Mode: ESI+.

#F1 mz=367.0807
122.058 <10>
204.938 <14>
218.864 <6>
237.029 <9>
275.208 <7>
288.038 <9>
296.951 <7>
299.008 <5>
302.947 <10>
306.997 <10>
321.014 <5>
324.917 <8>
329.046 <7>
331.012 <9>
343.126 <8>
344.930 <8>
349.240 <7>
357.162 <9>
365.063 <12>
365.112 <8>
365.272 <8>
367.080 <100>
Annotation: Best ion formula, uncertain: C18H16NaO7+. This scan alone may not settle the call. Retention 4.9 min.

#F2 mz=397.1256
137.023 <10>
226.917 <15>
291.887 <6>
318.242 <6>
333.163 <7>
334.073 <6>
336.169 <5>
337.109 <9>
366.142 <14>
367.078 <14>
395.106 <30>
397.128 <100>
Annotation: Best ion formula, uncertain: C20H22NaO7+. This scan alone may not settle the call. Retention 5.0 min.

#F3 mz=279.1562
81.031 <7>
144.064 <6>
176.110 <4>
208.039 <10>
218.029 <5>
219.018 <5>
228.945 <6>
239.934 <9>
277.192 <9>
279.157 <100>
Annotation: Best ion formula, uncertain: C14H24NaO4+. This ion alone may not settle the call. Retention 5.0 min.

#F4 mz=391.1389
135.041 <9>
151.072 <12>
156.929 <4>
157.061 <5>
167.055 <7> C5H11O6+
169.007 <7>
210.055 <6>
211.027 <9>
223.019 <11>
236.976 <7>
247.130 <8> C15H19O3+
253.045 <18>
253.070 <100> C12H13O6+
265.037 <7>
290.911 <5>
297.107 <8>
326.941 <11>
331.181 <6>
335.061 <9>
341.038 <7>
343.052 <9>
346.099 <4>
356.143 <6>
359.070 <7>
372.033 <10>
384.941 <7>
389.136 <7>
391.142 <46>
Annotation: Best ion formula, uncertain: C20H23O8+. This scan alone may not settle the call. Retention 5.1 min.

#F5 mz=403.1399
89.055 <4>
106.023 <5>
162.908 <3>
179.056 <4> C6H11O6+
193.011 <3> C9H5O5+
199.091 <3>
211.023 <5> C9H7O6+
211.063 <4>
218.970 <3>
221.950 <3>
226.042 <4>
227.053 <3> C10H11O6+
241.069 <31> C11H13O6+
244.066 <4>
246.037 <5>
253.082 <3>
269.163 <3>
287.011 <3>
301.921 <3>
311.103 <3>
322.053 <3>
327.085 <6> C18H15O6+ (loss of C3H8O2)
336.889 <5>
341.104 <9>
357.056 <4>
357.097 <3> C19H17O7+ (loss of C2H6O)
359.042 <4>
369.087 <7>
370.131 <4>
372.097 <5>
373.055 <6>
373.093 <16> C19H17O8+ (loss of C2H6)
374.100 <4>
388.114 <6>
399.001 <4>
403.141 <100> precursor
Annotation: Likely formula C21H22O8 ([M+H]+, ion C21H23O8+). This scan alone may not settle the call. Retention 5.1 min.
Ranked candidates for C21H22O8 [M+H]+: Nobiletin, COc1ccc(-c2cc(=O)c3c(OC)c(OC)c(OC)c(OC)c3o2)cc1OC: 0.11 | 2-(2,6-dimethoxyphenyl)-5,6,7,8-tetramethoxychromen-4-one, COc1cccc(OC)c1-c1cc(=O)c2c(OC)c(OC)c(OC)c(OC)c2o1: 0.05 | COc1ccc(OC)c(-c2cc(=O)c3c(OC)c(OC)c(OC)c(OC)c3o2)c1: 0.04 | COc1ccc(C=C2Oc3c(OC)c(OC)c(OC)c(OC)c3C2=O)cc1OC (in silico): 0.04 | something else: 0.76

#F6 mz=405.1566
89.053 <5>
123.112 <4>
183.026 <6>
191.067 <11>
211.022 <11> C9H7O6+
213.063 <5>
226.046 <16>
230.155 <4>
241.070 <90> C11H13O6+
243.082 <5> C18H11O+
260.850 <4>
287.121 <5>
328.086 <5>
338.040 <5>
340.222 <4>
348.135 <4>
358.037 <4>
358.080 <4>
364.162 <5>
372.112 <4>
373.098 <9>
403.143 <39>
405.156 <100> precursor
Annotation: Likely formula C21H24O8 ([M+H]+, ion C21H25O8+). This scan alone may not settle the call. Retention 5.2 min.
Ranked candidates for C21H24O8 [M+H]+: Citromitin, COc1ccc(C2CC(=O)c3c(OC)c(OC)c(OC)c(OC)c3O2)cc1OC: 0.37 | COc1c(C)cc(C2CC(=O)c3c(OC)c(OC)c(OC)c(OC)c3O2)cc1O: 0.05 | COc1ccc(C=CC(=O)c2c(O)c(OC)c(OC)c(OC)c2OC)cc1OC: 0.05 | something else: 0.53

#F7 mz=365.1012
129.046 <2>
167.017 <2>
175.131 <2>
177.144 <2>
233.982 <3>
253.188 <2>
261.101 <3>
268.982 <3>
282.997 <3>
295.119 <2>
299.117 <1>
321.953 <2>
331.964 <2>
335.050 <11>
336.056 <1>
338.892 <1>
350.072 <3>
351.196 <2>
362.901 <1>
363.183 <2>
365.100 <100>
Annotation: Ion formula C19H18NaO6+; adduct and structure open. This scan alone may not settle the call. Retention 5.3 min.

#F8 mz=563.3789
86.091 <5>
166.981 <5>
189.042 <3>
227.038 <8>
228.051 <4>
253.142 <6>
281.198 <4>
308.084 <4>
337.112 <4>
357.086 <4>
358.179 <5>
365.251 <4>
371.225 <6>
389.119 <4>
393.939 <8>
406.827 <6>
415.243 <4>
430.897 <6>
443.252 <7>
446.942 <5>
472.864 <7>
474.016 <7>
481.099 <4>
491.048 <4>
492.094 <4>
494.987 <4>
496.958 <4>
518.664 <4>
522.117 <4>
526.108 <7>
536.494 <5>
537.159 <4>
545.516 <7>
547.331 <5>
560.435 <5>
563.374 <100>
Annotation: Ion formula C27H56NaO10+; adduct and structure open. This ion alone may not settle the call. Retention 5.4 min.

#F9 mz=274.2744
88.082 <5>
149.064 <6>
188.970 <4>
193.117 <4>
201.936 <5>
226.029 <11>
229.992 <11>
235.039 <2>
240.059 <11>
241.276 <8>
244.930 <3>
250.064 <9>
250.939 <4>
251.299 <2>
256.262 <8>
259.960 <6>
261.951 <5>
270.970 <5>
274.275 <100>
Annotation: Best ion formula, uncertain: C16H36NO2+. This scan alone may not settle the call. Retention 5.4 min.

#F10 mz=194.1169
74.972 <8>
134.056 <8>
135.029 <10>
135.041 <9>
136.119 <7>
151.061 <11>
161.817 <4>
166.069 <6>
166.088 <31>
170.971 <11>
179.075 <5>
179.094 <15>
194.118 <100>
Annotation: [M+H]+ of C11H15NO2, probably Ethyl 4-(dimethylamino)benzoate, CCOC(=O)c1ccc(N(C)C)cc1. Retention 5.5 min.

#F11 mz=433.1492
149.011 <2>
157.079 <2>
188.081 <2>
230.922 <2>
236.060 <2>
271.061 <2> C15H11O5+
274.902 <3>
284.031 <2>
287.055 <2> C15H11O6+
289.072 <3> C15H13O6+
295.014 <2>
314.073 <2>
316.058 <2>
317.076 <2>
320.941 <2>
327.035 <2>
340.061 <2>
345.068 <3>
355.037 <3>
355.967 <2>
359.072 <2> C18H15O8+ (loss of C4H10O)
360.000 <2>
360.897 <2>
364.957 <2>
385.096 <3>
386.095 <2>
394.030 <2>
399.113 <3>
400.128 <2>
403.101 <32> C20H19O9+ (loss of C2H6)
404.112 <8>
405.111 <8>
418.129 <2>
419.130 <3> C21H23O9+ (loss of CH2)
422.936 <3>
433.151 <100> precursor
Annotation: Best ion formula, uncertain: C22H25O9+. Likely class: Flavonoids. Retention 5.6 min.

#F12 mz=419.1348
303.055 <2>
328.060 <8>
330.067 <3>
331.046 <6> C16H11O8+ (loss of C5H12O)
346.070 <4>
347.076 <4> C17H15O8+ (loss of C4H8O)
361.094 <13> C18H17O8+ (loss of C3H6O)
371.076 <5> C19H15O8+ (loss of C2H8O)
374.060 <4>
386.106 <4>
389.088 <52> C19H17O9+ (loss of C2H6)
390.092 <13>
404.110 <11>
405.110 <3>
419.135 <100> precursor
Annotation: [M+H]+ of C21H22O9; a weak lead is 7-Hydroxy-3,3',4',5,6,8-hexamethoxyflavone, COc1ccc(-c2oc3c(OC)c(O)c(OC)c(OC)c3c(=O)c2OC)cc1OC or something close to it. Likely class: Flavonoids. Retention 5.7 min.
Ranked candidates for C21H22O9 [M+H]+: COc1ccc(-c2oc3c(OC)c(OC)c(OC)c(O)c3c(=O)c2OC)cc1OC: 0.30 | Natsudaidain, COc1ccc(-c2oc3c(OC)c(OC)c(OC)c(OC)c3c(=O)c2O)cc1OC: 0.07 | 7-Hydroxy-3,3',4',5,6,8-hexamethoxyflavone, COc1ccc(-c2oc3c(OC)c(O)c(OC)c(OC)c3c(=O)c2OC)cc1OC: 0.05 | Gardenin A, COc1cc(-c2cc(=O)c3c(O)c(OC)c(OC)c(OC)c3o2)cc(OC)c1OC: 0.03 | something else: 0.55

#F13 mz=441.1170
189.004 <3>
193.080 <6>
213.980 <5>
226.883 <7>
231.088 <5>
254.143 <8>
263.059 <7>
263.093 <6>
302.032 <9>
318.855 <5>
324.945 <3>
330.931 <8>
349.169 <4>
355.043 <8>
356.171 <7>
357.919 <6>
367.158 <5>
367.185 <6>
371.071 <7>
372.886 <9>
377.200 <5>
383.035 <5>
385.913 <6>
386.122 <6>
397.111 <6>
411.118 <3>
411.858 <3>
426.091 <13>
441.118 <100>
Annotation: Best ion formula, uncertain: C21H22NaO9+. This scan alone may not settle the call. Retention 5.7 min.

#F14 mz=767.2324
191.112 <8>
271.131 <5>
319.000 <5>
335.013 <8>
365.062 <26>
367.074 <6>
372.867 <4>
380.000 <5>
380.091 <26>
380.866 <5>
392.250 <5>
393.208 <6>
395.111 <100>
396.118 <13>
396.160 <5>
397.118 <11>
516.862 <6>
521.266 <8>
535.067 <7> C28H16NaO10+
554.932 <6>
565.309 <6>
640.794 <5>
703.278 <5>
719.058 <5>
724.999 <6>
742.982 <5>
753.027 <4>
Annotation: Best ion formula, uncertain: C40H40NaO14+. Retention 5.7 min.

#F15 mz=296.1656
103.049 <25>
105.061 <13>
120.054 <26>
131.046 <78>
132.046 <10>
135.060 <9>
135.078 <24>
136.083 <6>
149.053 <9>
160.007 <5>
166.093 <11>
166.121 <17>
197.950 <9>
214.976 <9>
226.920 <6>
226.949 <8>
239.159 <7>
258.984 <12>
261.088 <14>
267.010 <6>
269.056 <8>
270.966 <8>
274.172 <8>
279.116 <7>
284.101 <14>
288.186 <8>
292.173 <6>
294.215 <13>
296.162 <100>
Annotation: Best ion formula, uncertain: C19H22NO2+. This scan alone may not settle the call. Some main peaks are unassigned, so the spectrum may be mixed. Retention 5.8 min.

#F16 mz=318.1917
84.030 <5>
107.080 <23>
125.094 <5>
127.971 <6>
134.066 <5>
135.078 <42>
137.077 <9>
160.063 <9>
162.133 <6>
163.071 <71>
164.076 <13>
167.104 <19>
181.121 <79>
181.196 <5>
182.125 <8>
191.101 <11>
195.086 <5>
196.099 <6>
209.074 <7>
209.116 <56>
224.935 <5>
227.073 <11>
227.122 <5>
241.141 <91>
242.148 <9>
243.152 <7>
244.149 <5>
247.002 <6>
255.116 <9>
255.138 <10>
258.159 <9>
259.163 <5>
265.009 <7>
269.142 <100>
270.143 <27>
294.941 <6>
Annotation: Ion formula C15H28NO6+; adduct and structure open. This scan alone may not settle the call. Some main peaks are unassigned, so the spectrum may be mixed. Retention 5.8 min.

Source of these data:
Organism: Citrus sinensis
Mass spectrometer: maXis 4G
This injection: material: leaf; extract: ethanol (100%)
Study: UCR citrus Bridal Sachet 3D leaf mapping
